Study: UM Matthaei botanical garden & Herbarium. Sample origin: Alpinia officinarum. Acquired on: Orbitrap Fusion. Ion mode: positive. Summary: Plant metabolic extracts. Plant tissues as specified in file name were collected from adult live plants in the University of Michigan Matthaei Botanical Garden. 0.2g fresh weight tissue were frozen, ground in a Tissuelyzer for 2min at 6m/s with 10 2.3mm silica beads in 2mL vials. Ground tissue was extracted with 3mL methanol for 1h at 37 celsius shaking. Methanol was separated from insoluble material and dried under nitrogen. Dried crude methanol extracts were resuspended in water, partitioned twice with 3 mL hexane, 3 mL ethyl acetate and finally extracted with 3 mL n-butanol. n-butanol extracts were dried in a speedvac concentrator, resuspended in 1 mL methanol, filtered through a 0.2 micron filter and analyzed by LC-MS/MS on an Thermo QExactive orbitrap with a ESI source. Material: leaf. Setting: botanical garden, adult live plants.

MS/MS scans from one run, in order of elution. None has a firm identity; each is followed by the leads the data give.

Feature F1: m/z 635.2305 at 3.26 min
**33-100%** 473.178 [C23H30NaO9+],635.230 [precursor]
**8-33%** 338.209 [C19H30O5+•]
**0-8%** 338.321,358.840,439.038,603.049
Assignment: Ion formula probably C29H40NaO14+. Estimated probability 0.68.

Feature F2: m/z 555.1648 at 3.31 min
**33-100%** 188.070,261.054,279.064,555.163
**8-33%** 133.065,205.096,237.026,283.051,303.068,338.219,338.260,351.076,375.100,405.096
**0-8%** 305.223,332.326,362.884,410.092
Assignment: Candidate ion formulas, none certain: C24H31N2O11S+, score 0.25. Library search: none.

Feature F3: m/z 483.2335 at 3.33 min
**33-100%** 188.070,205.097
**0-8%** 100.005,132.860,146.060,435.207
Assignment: Candidate ion formulas, none certain: C23H35N2O9+, score 0.31. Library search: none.

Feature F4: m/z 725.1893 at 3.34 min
**33-100%** 185.042 [C6H10NaO5+],365.084 [C15H18NaO9+],383.094
**8-33%** 188.071
**0-8%** 53.987,203.032 [C9H8NaO4+],221.043 [C9H10NaO5+],302.933,338.214,383.137
Assignment: Ion C30H38NaO19+, likely [M+Na]+ of C30H38O19; structure open. Estimated probability 0.86.

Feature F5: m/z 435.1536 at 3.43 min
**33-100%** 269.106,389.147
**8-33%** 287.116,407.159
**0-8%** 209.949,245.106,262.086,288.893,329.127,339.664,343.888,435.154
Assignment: Reads as metal adduct ion. Estimated probability 0.74.

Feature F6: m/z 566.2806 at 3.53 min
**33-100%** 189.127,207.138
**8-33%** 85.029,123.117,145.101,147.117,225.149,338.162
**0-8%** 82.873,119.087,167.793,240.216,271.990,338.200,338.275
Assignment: Small ions: 147.117 C11H15+, 145.101 C11H13+, 123.117 C9H15+, 85.029 C4H5O2+. Candidate ion formulas, none certain: C29H46NO6P2+, score 0.12. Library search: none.

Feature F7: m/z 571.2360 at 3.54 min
**33-100%** 391.172 [C19H28NaO7+],393.187,571.235 [precursor]
**8-33%** 203.052 [C6H12NaO6+],390.739,501.761
**0-8%** 74.040,87.039,164.993,342.393
Assignment: Ion C25H40NaO13+, likely [M+Na]+ of C25H40O13; structure open. A better scan would help confirm this. Estimated probability 0.90.

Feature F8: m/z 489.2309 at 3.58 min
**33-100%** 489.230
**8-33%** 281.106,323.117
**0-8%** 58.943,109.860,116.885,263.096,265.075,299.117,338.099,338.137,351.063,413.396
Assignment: Ion formula probably C21H38NaO11+. This ion alone may not settle the call.
